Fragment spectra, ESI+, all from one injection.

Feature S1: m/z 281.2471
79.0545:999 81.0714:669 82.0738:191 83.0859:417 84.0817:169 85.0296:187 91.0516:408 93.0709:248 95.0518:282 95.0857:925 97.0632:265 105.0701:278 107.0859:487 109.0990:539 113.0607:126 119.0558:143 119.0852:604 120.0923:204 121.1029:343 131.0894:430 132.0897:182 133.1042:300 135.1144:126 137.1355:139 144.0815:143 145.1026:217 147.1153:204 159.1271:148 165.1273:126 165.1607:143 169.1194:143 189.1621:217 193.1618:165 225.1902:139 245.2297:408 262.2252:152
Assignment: Fragments with one fitting formula: 121.1029 C9H13+, 107.0859 C8H11+, 95.0857 C7H11+, 93.0709 C7H9+, 85.0296 C4H5O2+, 83.0859 C6H11+, 81.0714 C6H9+, 79.0545 C6H7+. Formula: undetermined. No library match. RT 251 s.

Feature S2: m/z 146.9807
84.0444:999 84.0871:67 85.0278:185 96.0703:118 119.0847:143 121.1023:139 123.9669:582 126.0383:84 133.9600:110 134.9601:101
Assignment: Likely inorganic or metal-containing ion. A better scan would help confirm this. RT 252 s.

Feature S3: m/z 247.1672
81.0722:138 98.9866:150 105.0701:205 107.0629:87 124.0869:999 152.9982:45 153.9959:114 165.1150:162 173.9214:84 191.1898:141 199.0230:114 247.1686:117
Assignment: Ion formula probably C12H19N6+. RT 252 s.
Peak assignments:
  247.1686: precursor
  165.1150: C8H13N4+
  124.0869: C6H10N3+
  105.0701: C8H9+

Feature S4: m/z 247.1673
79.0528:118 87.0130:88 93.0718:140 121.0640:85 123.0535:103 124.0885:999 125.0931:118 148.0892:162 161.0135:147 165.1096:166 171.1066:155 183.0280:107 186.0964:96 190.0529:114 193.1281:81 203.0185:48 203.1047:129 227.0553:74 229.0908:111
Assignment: Ion formula probably C12H19N6+. A better scan would help confirm this. RT 253 s.
Peak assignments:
  203.1047: C9H11N6+
  124.0885: C6H10N3+
  79.0528: C6H7+

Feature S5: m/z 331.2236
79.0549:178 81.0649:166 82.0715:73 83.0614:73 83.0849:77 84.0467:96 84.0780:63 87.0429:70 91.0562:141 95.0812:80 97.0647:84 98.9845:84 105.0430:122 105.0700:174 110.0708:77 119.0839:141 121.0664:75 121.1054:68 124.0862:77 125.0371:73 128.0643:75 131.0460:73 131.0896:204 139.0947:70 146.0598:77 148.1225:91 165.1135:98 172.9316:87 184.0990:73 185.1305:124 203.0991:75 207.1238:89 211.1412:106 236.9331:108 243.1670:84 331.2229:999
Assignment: Ion formula C19H32NaO3+; adduct and structure open. Another ion of the same compound would help confirm this. RT 253 s.

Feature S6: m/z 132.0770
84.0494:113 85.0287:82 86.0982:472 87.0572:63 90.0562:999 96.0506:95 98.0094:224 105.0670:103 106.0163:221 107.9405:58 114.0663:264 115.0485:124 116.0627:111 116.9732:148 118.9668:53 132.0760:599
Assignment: Ion formula C4H10N3O2+; adduct and structure open. A better scan would help confirm this. RT 254 s.

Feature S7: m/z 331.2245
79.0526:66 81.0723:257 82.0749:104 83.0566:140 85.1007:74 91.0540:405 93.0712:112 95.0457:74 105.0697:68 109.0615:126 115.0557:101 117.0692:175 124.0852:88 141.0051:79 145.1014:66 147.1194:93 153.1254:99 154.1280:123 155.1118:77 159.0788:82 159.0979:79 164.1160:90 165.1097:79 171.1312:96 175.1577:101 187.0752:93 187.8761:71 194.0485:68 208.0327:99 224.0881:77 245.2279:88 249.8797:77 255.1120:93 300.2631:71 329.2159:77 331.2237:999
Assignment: Ion formula C19H32NaO3+; adduct and structure open. Another ion of the same compound would help confirm this. RT 255 s.

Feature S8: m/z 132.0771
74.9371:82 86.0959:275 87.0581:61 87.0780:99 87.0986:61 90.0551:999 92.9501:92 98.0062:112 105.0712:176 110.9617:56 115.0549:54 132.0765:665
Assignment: Tentatively Creatine, CN(CC(=O)O)C(=N)N (C4H9N3O2, [M+H]+). Likely class: Carboxylic acids and derivatives. A better scan would help confirm this. RT 256 s.
Peak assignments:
  132.0765: precursor
  90.0551: C3H8NO2+
Ranked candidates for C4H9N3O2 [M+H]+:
  Creatine, CN(CC(=O)O)C(=N)N 62%
  2-carbamimidamidopropanoic acid, CC(NC(=N)N)C(=O)O 4%
  2-[[(E)-aminomethylideneamino]-methylamino]acetic acid, CN(CC(=O)O)N=CN 3%
  other 31%

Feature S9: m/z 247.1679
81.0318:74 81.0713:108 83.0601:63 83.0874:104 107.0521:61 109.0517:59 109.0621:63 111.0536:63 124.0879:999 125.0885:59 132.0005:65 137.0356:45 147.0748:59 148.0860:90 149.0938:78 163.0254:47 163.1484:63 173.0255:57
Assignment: Ion formula probably C12H19N6+. RT 258 s.
Peak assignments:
  148.0860: C8H10N3+
  124.0879: C6H10N3+
  109.0517: C4H5N4+
  83.0601: C4H7N2+
  81.0713: C6H9+

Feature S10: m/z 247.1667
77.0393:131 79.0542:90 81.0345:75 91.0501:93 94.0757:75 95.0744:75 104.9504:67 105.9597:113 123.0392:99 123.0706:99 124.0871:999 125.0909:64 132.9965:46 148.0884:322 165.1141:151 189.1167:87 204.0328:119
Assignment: Ion formula C12H19N6+; adduct and structure open. A better scan would help confirm this. RT 259 s.
Peak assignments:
  165.1141: C8H13N4+
  148.0884: C8H10N3+
  124.0871: C6H10N3+
  79.0542: C6H7+
  77.0393: C6H5+

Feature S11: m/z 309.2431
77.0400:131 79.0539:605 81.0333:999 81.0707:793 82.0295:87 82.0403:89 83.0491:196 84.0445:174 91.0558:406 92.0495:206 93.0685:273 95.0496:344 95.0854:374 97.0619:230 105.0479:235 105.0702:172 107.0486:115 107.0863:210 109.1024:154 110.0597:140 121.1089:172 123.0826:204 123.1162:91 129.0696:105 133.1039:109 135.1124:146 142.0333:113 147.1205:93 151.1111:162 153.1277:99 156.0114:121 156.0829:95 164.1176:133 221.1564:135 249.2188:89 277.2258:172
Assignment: Ion formula probably C19H33O3+. RT 260 s.
Peak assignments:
  153.1277: C10H17O+
  151.1111: C10H15O+
  129.0696: C10H9+
  123.1162: C9H15+
  109.1024: C8H13+
  107.0863: C8H11+
  107.0486: C7H7O+
  105.0702: C8H9+
  95.0854: C7H11+
  95.0496: C6H7O+
  93.0685: C7H9+
  91.0558: C7H7+
  83.0491: C5H7O+
  81.0707: C6H9+
  81.0333: C5H5O+
  79.0539: C6H7+
  77.0400: C6H5+

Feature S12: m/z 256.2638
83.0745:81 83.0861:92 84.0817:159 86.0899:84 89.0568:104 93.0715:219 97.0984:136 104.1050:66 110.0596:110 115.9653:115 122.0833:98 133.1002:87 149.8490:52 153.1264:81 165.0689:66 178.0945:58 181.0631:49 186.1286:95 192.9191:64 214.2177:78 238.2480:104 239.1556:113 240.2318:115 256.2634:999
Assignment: Ion formula probably C16H34NO+. RT 261 s.

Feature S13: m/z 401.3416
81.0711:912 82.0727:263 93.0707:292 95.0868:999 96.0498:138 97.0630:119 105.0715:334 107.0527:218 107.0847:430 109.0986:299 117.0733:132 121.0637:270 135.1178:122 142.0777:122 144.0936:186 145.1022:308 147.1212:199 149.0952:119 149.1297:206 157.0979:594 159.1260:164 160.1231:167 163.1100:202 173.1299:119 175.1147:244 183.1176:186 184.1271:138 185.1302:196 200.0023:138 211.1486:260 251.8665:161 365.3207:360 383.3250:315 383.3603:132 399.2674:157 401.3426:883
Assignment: Ion formula C27H45O2+; adduct and structure open. RT 264 s.

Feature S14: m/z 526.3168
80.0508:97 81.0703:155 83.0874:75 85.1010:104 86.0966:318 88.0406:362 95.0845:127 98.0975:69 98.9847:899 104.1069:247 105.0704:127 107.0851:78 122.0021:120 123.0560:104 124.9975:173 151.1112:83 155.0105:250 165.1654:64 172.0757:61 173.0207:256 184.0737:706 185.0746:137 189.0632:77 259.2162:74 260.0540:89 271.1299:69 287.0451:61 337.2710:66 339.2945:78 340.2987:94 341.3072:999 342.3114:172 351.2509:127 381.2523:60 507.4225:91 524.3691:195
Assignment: Probably LPS 18:0, C24H48NO9P, as [M+H]+. RT 265 s.
Peak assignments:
  351.2509: C21H35O4+
  341.3072: C21H41O3+
  337.2710: C21H37O3+
  271.1299: C10H24O6P+
  184.0737: C5H15NO4P+
  173.0207: C3H10O6P+
  172.0757: C11H10NO+
  165.1654: C12H21+
  155.0105: C3H8O5P+
  151.1112: C10H15O+
  107.0851: C8H11+
  105.0704: C8H9+
  104.1069: C5H14NO+
  98.9847: H4O4P+
  98.0975: C6H12N+
  95.0845: C7H11+
  88.0406: C3H6NO2+
  86.0966: C5H12N+
  85.1010: C6H13+
  81.0703: C6H9+
  80.0508: C5H6N+

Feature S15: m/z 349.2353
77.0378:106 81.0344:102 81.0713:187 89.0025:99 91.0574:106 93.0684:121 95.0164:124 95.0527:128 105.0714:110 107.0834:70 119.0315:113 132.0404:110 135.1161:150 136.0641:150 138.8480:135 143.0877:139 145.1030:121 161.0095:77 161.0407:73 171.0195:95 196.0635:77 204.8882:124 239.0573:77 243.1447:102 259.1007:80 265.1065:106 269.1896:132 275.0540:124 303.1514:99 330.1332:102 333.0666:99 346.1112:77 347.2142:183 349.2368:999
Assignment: Ion formula probably C19H34NaO4+. Another ion of the same compound would help confirm this. RT 266 s.

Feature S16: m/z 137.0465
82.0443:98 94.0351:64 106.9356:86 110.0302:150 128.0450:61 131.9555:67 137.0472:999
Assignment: Ion formula probably C5H5N4O+. RT 267 s.

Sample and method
Species: Mus musculus
Mass spectrometer: maXis
Study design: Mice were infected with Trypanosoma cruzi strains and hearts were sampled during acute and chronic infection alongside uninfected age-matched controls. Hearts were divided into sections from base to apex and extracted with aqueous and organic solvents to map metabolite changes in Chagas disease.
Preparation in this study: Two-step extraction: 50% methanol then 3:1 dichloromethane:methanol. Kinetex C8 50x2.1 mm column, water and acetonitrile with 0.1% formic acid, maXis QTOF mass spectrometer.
Material: heart tissue
Health: uninfected control
Project: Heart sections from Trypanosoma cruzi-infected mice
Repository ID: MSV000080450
